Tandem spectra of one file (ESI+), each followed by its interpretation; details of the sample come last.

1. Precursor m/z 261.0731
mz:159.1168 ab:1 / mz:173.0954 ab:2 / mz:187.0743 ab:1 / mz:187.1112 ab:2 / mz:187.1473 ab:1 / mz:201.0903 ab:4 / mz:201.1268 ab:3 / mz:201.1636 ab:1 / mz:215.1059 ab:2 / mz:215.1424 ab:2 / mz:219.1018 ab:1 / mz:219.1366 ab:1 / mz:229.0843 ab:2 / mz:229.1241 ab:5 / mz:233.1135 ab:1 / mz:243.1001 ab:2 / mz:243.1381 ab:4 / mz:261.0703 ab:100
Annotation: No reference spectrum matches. No confident formula. Eluted at 6.6 min.

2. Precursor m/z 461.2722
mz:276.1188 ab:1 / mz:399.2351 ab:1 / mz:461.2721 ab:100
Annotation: Tentative composition C21H42NaO9+. This ion alone may not settle the call. Eluted at 7.1 min.

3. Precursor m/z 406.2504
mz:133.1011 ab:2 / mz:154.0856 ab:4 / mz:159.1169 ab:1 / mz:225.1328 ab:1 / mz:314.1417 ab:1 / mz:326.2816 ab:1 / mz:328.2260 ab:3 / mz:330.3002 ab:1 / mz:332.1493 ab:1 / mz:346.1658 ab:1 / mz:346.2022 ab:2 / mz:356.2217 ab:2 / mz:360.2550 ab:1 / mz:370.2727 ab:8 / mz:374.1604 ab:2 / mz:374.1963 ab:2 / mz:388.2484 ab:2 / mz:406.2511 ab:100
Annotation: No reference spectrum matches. No confident formula. Neutral losses: HCl to 370.2727. Low-mass fragments fit 154.0856 C8H12NO2+, 133.1011 C10H13+. Eluted at 7.4 min.

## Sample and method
Source given for the study: environmental samples
Mass spectrometer: LTQ Orbitrap Elite
Study design: Coastal water and aerosol were sampled near a polluted river mouth and a reference pier to test whether coastal water pollution transfers to the air in sea spray aerosol. Non-targeted LC-MS/MS profiled dissolved organic matter in water and aerosol extracts from several sites.
Preparation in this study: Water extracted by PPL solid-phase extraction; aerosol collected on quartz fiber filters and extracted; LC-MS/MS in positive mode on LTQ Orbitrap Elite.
Setting: surf zone
Method: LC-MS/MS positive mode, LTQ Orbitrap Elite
Latitude and longitude as deposited: 32.58 N, 117.13 W
Site: Imperial Beach
Extract: PPL solid-phase extraction
Material: seawater or river water
Study: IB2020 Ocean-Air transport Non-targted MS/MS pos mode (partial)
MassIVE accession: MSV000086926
